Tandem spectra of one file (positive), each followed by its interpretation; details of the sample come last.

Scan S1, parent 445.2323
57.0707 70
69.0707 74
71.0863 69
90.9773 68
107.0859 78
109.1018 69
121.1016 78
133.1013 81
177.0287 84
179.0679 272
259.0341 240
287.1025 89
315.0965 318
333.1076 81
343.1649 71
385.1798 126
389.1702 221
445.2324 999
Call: Ion C20H39NaO7P+, likely [M+Na]+ of C20H39O7P; structure open. A better scan would help confirm this. (p = 0.91). tR 6.2 min.
Assigned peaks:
  m/z 57.0707 C4H9+
  m/z 69.0707 C5H9+
  m/z 71.0863 C5H11+
  m/z 107.0859 C8H11+
  m/z 109.1018 C8H13+
  m/z 121.1016 C9H13+
  m/z 133.1013 C10H13+
  m/z 177.0287 C4H11NaO4P+
  m/z 179.0679 C8H12NaO3+
  m/z 259.0341 C8H13NaO6P+
  m/z 287.1025 C11H21NaO5P+
  m/z 333.1076 C12H23NaO7P+
  m/z 343.1649 C15H29NaO5P+
  m/z 389.1702 C16H31NaO7P+ loss of C4H8
  m/z 445.2324 C20H39NaO7P+ (precursor)
Possible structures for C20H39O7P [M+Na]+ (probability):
  dibutyl 2-dibutoxyphosphorylbutanedioate, CCCCOC(=O)CC(C(=O)OCCCC)P(=O)(OCCCC)OCCCC, p=0.48
  CC(C)COC(=O)CC(C(=O)OCC(C)C)P(=O)(OCC(C)C)OCC(C)C (in silico), p=0.04
  other, p=0.48

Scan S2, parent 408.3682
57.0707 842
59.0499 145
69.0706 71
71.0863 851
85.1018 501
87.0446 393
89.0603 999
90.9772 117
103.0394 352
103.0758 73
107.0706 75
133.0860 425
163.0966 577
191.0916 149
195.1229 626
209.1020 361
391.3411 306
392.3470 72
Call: [M+NH4]+ of C22H46O5; a weak lead is 2-[2-[2-(2-tetradecoxyethoxy)ethoxy]ethoxy]ethanol, CCCCCCCCCCCCCCOCCOCCOCCOCCO or something close to it. Likely class: Organooxygen compounds. (p = 0.52). tR 6.2 min.
Assigned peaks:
  m/z 57.0707 C4H9+
  m/z 59.0499 C3H7O+
  m/z 69.0706 C5H9+
  m/z 71.0863 C5H11+
  m/z 85.1018 C6H13+
  m/z 87.0446 C4H7O2+
  m/z 103.0394 C4H7O3+
  m/z 103.0758 C5H11O2+
  m/z 107.0706 C4H11O3+
  m/z 163.0966 C7H15O4+
  m/z 195.1229 C8H19O5+
Possible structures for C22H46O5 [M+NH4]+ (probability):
  2-[2-[2-(2-tetradecoxyethoxy)ethoxy]ethoxy]ethanol, CCCCCCCCCCCCCCOCCOCCOCCOCCO, p=0.20
  other, p=0.80

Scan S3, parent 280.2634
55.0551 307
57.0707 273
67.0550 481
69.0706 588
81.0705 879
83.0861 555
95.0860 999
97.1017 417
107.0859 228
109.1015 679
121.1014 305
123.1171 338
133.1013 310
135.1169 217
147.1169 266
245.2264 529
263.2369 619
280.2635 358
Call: A weak lead: FA 18:2 amide, C18H33NO, [M+H]+. (p = 0.66). tR 6.2 min.
Assigned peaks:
  m/z 55.0551 C4H7+
  m/z 57.0707 C4H9+
  m/z 67.0550 C5H7+
  m/z 69.0706 C5H9+
  m/z 81.0705 C6H9+
  m/z 83.0861 C6H11+
  m/z 95.0860 C7H11+
  m/z 97.1017 C7H13+
  m/z 107.0859 C8H11+
  m/z 109.1015 C8H13+
  m/z 121.1014 C9H13+
  m/z 123.1171 C9H15+
  m/z 133.1013 C10H13+
  m/z 135.1169 C10H15+
  m/z 147.1169 C11H15+
  m/z 245.2264 C18H29+ loss of H2O + NH3
  m/z 263.2369 C18H31O+ loss of NH3
  m/z 280.2635 C18H34NO+ (precursor)

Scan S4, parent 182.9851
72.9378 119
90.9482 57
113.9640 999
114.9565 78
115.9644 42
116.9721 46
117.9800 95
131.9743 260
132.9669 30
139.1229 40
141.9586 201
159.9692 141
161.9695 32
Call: Likely inorganic or metal-containing ion. (p = 0.80). tR 6.1 min.

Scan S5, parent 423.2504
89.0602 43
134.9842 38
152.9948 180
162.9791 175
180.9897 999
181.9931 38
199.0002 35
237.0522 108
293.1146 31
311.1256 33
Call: Tentatively dibutyl 2-dibutoxyphosphorylbutanedioate, CCCCOC(=O)CC(C(=O)OCCCC)P(=O)(OCCCC)OCCCC (C20H39O7P, [M+H]+). Likely class: Organic phosphonic acids and derivatives. (p = 0.63). tR 6.2 min.
Assigned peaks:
  m/z 89.0602 C4H9O2+
  m/z 152.9948 C3H6O5P+
  m/z 162.9791 C4H4O5P+
  m/z 180.9897 C4H6O6P+
  m/z 237.0522 C8H14O6P+
Possible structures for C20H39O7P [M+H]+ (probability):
  dibutyl 2-dibutoxyphosphorylbutanedioate, CCCCOC(=O)CC(C(=O)OCCCC)P(=O)(OCCCC)OCCCC, p=0.63
  other, p=0.37

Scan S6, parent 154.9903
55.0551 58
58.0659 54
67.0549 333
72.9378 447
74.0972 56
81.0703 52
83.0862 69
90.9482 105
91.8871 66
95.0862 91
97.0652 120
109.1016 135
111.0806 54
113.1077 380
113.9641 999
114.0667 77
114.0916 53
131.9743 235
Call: Probably not a sample metabolite as such: iron adduct ion, FeC4H7N2O+. (p = 0.94). tR 6.3 min.

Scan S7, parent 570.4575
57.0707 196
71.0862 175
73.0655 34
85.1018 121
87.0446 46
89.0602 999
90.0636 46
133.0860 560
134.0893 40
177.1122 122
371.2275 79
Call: [M+NH4]+ of C29H60O9; a weak lead is CCCCCCCCCCCCCOCCOCCOCCOCCOCCOCCOCCOCCO or something close to it. Likely class: Organooxygen compounds. (p = 0.52). tR 6.2 min.
Assigned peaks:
  m/z 57.0707 C4H9+
  m/z 71.0862 C5H11+
  m/z 85.1018 C6H13+
  m/z 87.0446 C4H7O2+
  m/z 89.0602 C4H9O2+
  m/z 133.0860 C6H13O3+
  m/z 177.1122 C8H17O4+
  m/z 371.2275 C16H35O9+
Possible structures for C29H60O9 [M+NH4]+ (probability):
  CCCCCCCCCCCCCOCCOCCOCCOCCOCCOCCOCCOCCO, p=0.41
  CC(C)CCCCCCCCCCOCCOCCOCCOCCOCCOCCOCCOCCO, p=0.10
  other, p=0.49

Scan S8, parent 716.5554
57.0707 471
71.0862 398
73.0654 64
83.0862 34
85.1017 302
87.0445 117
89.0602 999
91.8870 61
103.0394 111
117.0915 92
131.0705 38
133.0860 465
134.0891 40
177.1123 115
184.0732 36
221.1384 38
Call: Fragments with one fitting formula: 133.0860 C6H13O3+, 117.0915 C6H13O2+, 103.0394 C4H7O3+, 89.0602 C4H9O2+, 87.0445 C4H7O2+, 85.1017 C6H13+, 73.0654 C4H9O+. tR 6.1 min.

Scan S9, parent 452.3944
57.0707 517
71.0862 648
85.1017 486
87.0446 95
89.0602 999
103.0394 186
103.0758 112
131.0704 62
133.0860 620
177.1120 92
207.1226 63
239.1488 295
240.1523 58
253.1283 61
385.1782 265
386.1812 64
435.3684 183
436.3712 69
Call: [M+NH4]+ of C24H50O6; a weak lead is CCCCCCCCCCCCCCOCCOCCOCCOCCOCCO or something close to it. Likely class: Organooxygen compounds. (p = 0.57). tR 6.2 min.
Assigned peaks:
  m/z 57.0707 C4H9+
  m/z 71.0862 C5H11+
  m/z 85.1017 C6H13+
  m/z 87.0446 C4H7O2+
  m/z 103.0394 C4H7O3+
  m/z 103.0758 C5H11O2+
  m/z 131.0704 C6H11O3+
  m/z 207.1226 C9H19O5+
  m/z 239.1488 C10H23O6+
  m/z 435.3684 C24H51O6+ loss of NH3
Possible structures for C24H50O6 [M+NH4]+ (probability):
  CCCCCCCCCCCCCCOCCOCCOCCOCCOCCO, p=0.57
  other, p=0.43

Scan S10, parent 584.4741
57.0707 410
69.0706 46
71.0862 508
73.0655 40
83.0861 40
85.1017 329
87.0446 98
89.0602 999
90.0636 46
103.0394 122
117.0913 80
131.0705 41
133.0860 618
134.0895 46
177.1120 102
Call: [M+NH4]+ of C30H62O9; a weak lead is CCCCCCCCCCCCCCOCCOCCOCCOCCOCCOCCOCCOCCO or something close to it. Likely class: Organooxygen compounds. (p = 0.51). tR 6.1 min.
Assigned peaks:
  m/z 57.0707 C4H9+
  m/z 69.0706 C5H9+
  m/z 71.0862 C5H11+
  m/z 73.0655 C4H9O+
  m/z 85.1017 C6H13+
  m/z 87.0446 C4H7O2+
  m/z 89.0602 C4H9O2+
  m/z 103.0394 C4H7O3+
  m/z 117.0913 C6H13O2+
  m/z 131.0705 C6H11O3+
  m/z 133.0860 C6H13O3+
  m/z 177.1120 C8H17O4+
Possible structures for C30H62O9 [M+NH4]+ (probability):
  CCCCCCCCCCCCCCOCCOCCOCCOCCOCCOCCOCCOCCO, p=0.51
  other, p=0.49

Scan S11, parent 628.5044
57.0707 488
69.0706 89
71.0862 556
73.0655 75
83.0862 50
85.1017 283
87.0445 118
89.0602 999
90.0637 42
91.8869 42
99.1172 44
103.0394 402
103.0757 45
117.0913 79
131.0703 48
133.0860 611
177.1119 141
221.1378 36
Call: Fragments with one fitting formula: 133.0860 C6H13O3+, 117.0913 C6H13O2+, 103.0394 C4H7O3+, 89.0602 C4H9O2+, 87.0445 C4H7O2+, 85.1017 C6H13+. tR 6.1 min.

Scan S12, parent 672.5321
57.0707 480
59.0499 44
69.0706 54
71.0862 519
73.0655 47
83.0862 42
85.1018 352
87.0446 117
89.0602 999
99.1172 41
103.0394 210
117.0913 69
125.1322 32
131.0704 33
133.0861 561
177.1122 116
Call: Fragments with one fitting formula: 133.0861 C6H13O3+, 117.0913 C6H13O2+, 103.0394 C4H7O3+, 89.0602 C4H9O2+, 87.0446 C4H7O2+, 85.1018 C6H13+. tR 6.1 min.

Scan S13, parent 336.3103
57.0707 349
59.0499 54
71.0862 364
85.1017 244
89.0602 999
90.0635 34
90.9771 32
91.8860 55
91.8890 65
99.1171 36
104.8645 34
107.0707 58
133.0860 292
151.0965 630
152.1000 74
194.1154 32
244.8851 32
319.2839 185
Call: Likely Triethylene Glycol Monododecyl Ether, CCCCCCCCCCCCOCCOCCOCCO or a close isomer (C18H38O4, [M+NH4]+). Likely class: Organooxygen compounds. (p = 0.78). tR 6.1 min.
Assigned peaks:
  m/z 57.0707 C4H9+
  m/z 59.0499 C3H7O+
  m/z 71.0862 C5H11+
  m/z 85.1017 C6H13+
  m/z 107.0707 C4H11O3+
  m/z 151.0965 C6H15O4+
Possible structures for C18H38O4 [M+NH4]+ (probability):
  Triethylene Glycol Monododecyl Ether, CCCCCCCCCCCCOCCOCCOCCO, p=0.78
  2-[2-[2-(10-methylundecoxy)ethoxy]ethoxy]ethanol, CC(C)CCCCCCCCCOCCOCCOCCO, p=0.03
  other, p=0.19

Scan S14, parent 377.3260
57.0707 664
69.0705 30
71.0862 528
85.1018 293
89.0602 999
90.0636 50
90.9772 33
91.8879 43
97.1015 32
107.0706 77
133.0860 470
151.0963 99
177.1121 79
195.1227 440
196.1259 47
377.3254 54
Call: [M+H]+ of C21H44O5; a weak lead is 2-[2-[2-(2-tridecoxyethoxy)ethoxy]ethoxy]ethanol, CCCCCCCCCCCCCOCCOCCOCCOCCO or something close to it. (p = 0.58). tR 6.1 min.
Assigned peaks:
  m/z 57.0707 C4H9+
  m/z 71.0862 C5H11+
  m/z 85.1018 C6H13+
  m/z 107.0706 C4H11O3+
  m/z 151.0963 C6H15O4+
  m/z 195.1227 C8H19O5+
  m/z 377.3254 C21H45O5+ (precursor)
Possible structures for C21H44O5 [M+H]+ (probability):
  2-[2-[2-(2-tridecoxyethoxy)ethoxy]ethoxy]ethanol, CCCCCCCCCCCCCOCCOCCOCCOCCO, p=0.58
  other, p=0.42

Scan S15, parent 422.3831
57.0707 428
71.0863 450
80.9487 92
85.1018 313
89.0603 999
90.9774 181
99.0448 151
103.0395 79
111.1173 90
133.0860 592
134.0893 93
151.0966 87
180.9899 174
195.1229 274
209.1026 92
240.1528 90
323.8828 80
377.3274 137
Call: [M+NH4]+ of C23H48O5; a weak lead is 2-[2-[2-(2-pentadecoxyethoxy)ethoxy]ethoxy]ethanol, CCCCCCCCCCCCCCCOCCOCCOCCOCCO or something close to it. Likely class: Organooxygen compounds. (p = 0.55). tR 6.2 min.
Assigned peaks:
  m/z 57.0707 C4H9+
  m/z 71.0863 C5H11+
  m/z 85.1018 C6H13+
  m/z 99.0448 C5H7O2+
  m/z 103.0395 C4H7O3+
  m/z 111.1173 C8H15+
  m/z 151.0966 C6H15O4+
  m/z 195.1229 C8H19O5+
  m/z 377.3274 C21H45O5+ loss of C2H7N
Possible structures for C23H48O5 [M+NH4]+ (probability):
  2-[2-[2-(2-pentadecoxyethoxy)ethoxy]ethoxy]ethanol, CCCCCCCCCCCCCCCOCCOCCOCCOCCO, p=0.55
  other, p=0.45

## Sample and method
Sample origin: Homo sapiens
MS platform: Q Exactive
Study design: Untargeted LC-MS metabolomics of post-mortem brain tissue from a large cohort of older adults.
Sample: material: brain tissue
Data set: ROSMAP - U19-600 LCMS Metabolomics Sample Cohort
Keywords: brain
